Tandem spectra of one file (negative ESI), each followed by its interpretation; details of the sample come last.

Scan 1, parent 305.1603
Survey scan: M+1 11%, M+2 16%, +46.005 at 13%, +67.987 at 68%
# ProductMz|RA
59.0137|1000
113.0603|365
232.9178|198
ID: Ion formula probably C14H25O7-. Eluted at 8.7 min. CE 30.
Fragment ions: 59.0137: C2H3O2- | 113.0603: C6H9O2-

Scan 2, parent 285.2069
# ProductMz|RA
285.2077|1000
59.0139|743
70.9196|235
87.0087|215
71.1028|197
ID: C16H29O4-; most likely C16H30O4 as [M-H]-. No structure assigned. The spectrum may be mixed. Eluted at 8.7 min. CE 30.
Fragment ions: 59.0139: C2H3O2- | 87.0087: C3H3O3- | 285.2077: C16H29O4- precursor

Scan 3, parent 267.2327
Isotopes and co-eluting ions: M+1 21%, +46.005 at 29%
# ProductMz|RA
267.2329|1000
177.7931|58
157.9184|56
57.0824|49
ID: Ion formula C17H31O2-; adduct and structure open. This scan alone may not settle the call. Eluted at 8.7 min. CE 30.

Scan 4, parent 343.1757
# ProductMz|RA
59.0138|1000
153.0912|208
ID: Ion formula C17H27O7-; adduct and structure open. This scan alone may not settle the call. The spectrum may be mixed. Eluted at 8.7 min. CE 30.
Fragment ions: 59.0138: C2H3O2- | 153.0912: C9H13O2-

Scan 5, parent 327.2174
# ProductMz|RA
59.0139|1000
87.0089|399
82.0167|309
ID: Ion formula probably C18H31O5-. The spectrum may be mixed. Eluted at 8.7 min. CE 30.
Fragment ions: 59.0139: C2H3O2- | 87.0089: C3H3O3-

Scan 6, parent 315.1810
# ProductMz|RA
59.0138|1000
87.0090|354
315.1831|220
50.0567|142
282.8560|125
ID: Ion formula probably C16H27O6-. The spectrum may be mixed. Eluted at 8.7 min. CE 30.
Fragment ions: 59.0138: C2H3O2- | 87.0090: C3H3O3- | 315.1831: C16H27O6- precursor

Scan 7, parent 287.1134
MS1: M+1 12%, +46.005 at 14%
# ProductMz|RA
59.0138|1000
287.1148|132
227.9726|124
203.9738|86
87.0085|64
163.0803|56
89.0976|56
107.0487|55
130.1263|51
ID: Ion formula probably C13H19O7-. Eluted at 8.7 min. CE 30.
Fragment ions: 59.0138: C2H3O2- | 87.0085: C3H3O3- | 89.0976: C5H13O- | 287.1148: C13H19O7- precursor

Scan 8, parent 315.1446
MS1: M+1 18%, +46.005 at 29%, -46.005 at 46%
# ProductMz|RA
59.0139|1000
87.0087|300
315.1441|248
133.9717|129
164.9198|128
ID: Ion formula C15H23O7-; adduct and structure open. This scan alone may not settle the call. Eluted at 8.7 min. CE 30.
Fragment ions: 59.0139: C2H3O2- | 87.0087: C3H3O3- | 315.1441: C15H23O7- precursor

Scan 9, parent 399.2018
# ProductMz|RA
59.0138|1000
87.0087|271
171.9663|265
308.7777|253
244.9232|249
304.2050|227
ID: Ion formula probably C20H31O8-. The spectrum may be mixed. Eluted at 8.7 min. CE 30.
Fragment ions: 59.0138: C2H3O2- | 87.0087: C3H3O3- | 304.2050: C19H28O3-•

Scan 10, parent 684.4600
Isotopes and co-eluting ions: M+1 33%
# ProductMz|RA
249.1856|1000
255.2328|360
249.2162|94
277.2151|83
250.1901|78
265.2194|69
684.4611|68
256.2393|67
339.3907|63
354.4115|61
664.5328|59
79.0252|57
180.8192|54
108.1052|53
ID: C37H67NO8P-; most likely C37H68NO8P as [M-H]-. No structure assigned. This scan alone may not settle the call. Eluted at 8.7 min. CE 30.
Fragment ions: 249.1856: C16H25O2- | 255.2328: C16H31O2- | 684.4611: C37H67NO8P- precursor

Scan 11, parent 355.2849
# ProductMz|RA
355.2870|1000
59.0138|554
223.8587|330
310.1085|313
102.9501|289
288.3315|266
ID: Ion formula C21H39O4-; adduct and structure open. The spectrum may be mixed. Eluted at 8.7 min. CE 30.

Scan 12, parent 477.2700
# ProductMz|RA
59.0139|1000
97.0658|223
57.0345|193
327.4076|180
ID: Ion formula probably C23H41O10-. Another ion of the same compound would help confirm this. The spectrum may be mixed. Eluted at 8.7 min. CE 30.
Fragment ions: 57.0345: C3H5O- | 59.0139: C2H3O2- | 97.0658: C6H9O-

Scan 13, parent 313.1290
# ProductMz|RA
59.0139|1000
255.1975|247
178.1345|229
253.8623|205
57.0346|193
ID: Ion formula C15H21O7-; adduct and structure open. This scan alone may not settle the call. The spectrum may be mixed. Eluted at 8.7 min. CE 30.
Fragment ions: 57.0346: C3H5O- | 59.0139: C2H3O2-

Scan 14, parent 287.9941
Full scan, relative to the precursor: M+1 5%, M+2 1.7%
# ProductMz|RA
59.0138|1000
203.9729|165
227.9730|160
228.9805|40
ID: Formula candidates: C8H8N3O5P2- 0.67. Top candidate: [M-H]- of C8H9N3O5P2. If C8H8N3O5P2-: peaks explained: 227.9730 C6H4N3O3P2-, 203.9729 C4H4N3O3P2-, 59.0138 C2H3O2-. Neutral losses: C2H4O2 to 227.9730. Eluted at 8.8 min. CE 30.

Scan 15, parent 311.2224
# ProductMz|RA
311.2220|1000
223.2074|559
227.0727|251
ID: Ion formula C18H31O4-; adduct and structure open. This scan alone may not settle the call. The spectrum may be mixed. Eluted at 8.7 min. CE 30.
Fragment ions: 223.2074: C15H27O- (C3H4O3 lost) | 311.2220: C18H31O4- precursor

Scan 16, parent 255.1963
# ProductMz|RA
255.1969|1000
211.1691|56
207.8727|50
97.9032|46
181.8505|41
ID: Ion formula probably C15H27O3-. This scan alone may not settle the call. The spectrum may be mixed. Eluted at 8.7 min. CE 30.

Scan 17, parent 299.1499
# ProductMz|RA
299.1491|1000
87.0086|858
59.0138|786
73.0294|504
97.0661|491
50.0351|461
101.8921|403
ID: Ion formula probably C15H23O6-. The spectrum may be mixed. Eluted at 8.8 min. CE 30.
Fragment ions: 59.0138: C2H3O2- | 73.0294: C3H5O2- | 87.0086: C3H3O3- | 97.0661: C6H9O- | 299.1491: C15H23O6- precursor

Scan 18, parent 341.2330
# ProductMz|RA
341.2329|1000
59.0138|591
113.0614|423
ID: Ion formula C19H33O5-; adduct and structure open. This scan alone may not settle the call. The spectrum may be mixed. Eluted at 8.7 min. CE 30.
Fragment ions: 59.0138: C2H3O2- | 113.0614: C6H9O2- | 341.2329: C19H33O5- precursor

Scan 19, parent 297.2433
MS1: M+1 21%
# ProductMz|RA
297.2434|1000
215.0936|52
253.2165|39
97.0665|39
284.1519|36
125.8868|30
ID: Ion formula probably C18H33O3-. Eluted at 8.7 min. CE 30.

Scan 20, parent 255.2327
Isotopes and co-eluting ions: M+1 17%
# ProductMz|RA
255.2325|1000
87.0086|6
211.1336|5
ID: Ion formula probably C16H31O2-. This scan alone may not settle the call. Eluted at 8.7 min. CE 30.

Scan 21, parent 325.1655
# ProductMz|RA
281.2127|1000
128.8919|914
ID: Ion formula probably C17H25O6-. Another ion of the same compound would help confirm this. The spectrum may be mixed. Eluted at 8.7 min. CE 30.

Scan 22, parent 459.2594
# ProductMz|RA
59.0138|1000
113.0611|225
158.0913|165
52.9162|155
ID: Ion formula probably C23H39O9-. This scan alone may not settle the call. The spectrum may be mixed. Eluted at 8.7 min. CE 30.
Fragment ions: 59.0138: C2H3O2- | 113.0611: C6H9O2-

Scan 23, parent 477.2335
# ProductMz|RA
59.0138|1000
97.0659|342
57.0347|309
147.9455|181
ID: Ion formula probably C22H37O11-. The spectrum may be mixed. Eluted at 8.7 min. CE 30.
Fragment ions: 57.0347: C3H5O- | 59.0138: C2H3O2- | 97.0659: C6H9O-

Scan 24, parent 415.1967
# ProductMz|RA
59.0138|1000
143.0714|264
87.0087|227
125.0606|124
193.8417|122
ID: Ion formula probably C20H31O9-. The spectrum may be mixed. Eluted at 8.7 min. CE 30.
Fragment ions: 59.0138: C2H3O2- | 87.0087: C3H3O3- | 125.0606: C7H9O2- | 143.0714: C7H11O3-

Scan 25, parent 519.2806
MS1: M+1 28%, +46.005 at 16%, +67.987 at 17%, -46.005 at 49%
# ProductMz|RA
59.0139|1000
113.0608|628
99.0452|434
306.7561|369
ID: Ion formula probably C25H43O11-. Eluted at 8.7 min. CE 30.
Fragment ions: 59.0139: C2H3O2- | 99.0452: C5H7O2- | 113.0608: C6H9O2-

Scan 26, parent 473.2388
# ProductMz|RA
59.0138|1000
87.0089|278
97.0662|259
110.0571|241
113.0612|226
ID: Ion formula probably C23H37O10-. The spectrum may be mixed. Eluted at 8.7 min. CE 30.
Fragment ions: 59.0138: C2H3O2- | 87.0089: C3H3O3- | 97.0662: C6H9O- | 113.0612: C6H9O2-

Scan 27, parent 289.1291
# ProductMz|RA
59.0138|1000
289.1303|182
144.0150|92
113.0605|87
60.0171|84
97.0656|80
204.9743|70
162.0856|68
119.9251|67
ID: Ion formula probably C13H21O7-. The spectrum may be mixed. Eluted at 8.7 min. CE 30.
Fragment ions: 59.0138: C2H3O2- | 97.0656: C6H9O- | 113.0605: C6H9O2- | 289.1303: C13H21O7- precursor

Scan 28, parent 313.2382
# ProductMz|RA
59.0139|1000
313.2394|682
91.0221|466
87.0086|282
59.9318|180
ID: Ion formula probably C18H33O4-. The spectrum may be mixed. Eluted at 8.7 min. CE 30.
Fragment ions: 59.0139: C2H3O2- | 87.0086: C3H3O3- | 313.2394: C18H33O4- precursor

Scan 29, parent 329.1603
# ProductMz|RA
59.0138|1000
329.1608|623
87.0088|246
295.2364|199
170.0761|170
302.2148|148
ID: Ion formula probably C16H25O7-. The spectrum may be mixed. Eluted at 8.7 min. CE 30.
Fragment ions: 59.0138: C2H3O2- | 87.0088: C3H3O3- | 329.1608: C16H25O7- precursor

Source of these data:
Source: Caenorhabditis elegans
Instrument: Thermo Orbitrap ID-X Tribrid
Preparation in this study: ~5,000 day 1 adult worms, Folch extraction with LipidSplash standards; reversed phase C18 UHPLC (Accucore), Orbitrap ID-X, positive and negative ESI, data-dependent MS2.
Run details: time: day 1 adult; genotype: wild type; method: negative mode lipidomics, C18; medium: NGM plates with OP50, 51 mM NaCl; material: whole worms (day 1 adults)
Title: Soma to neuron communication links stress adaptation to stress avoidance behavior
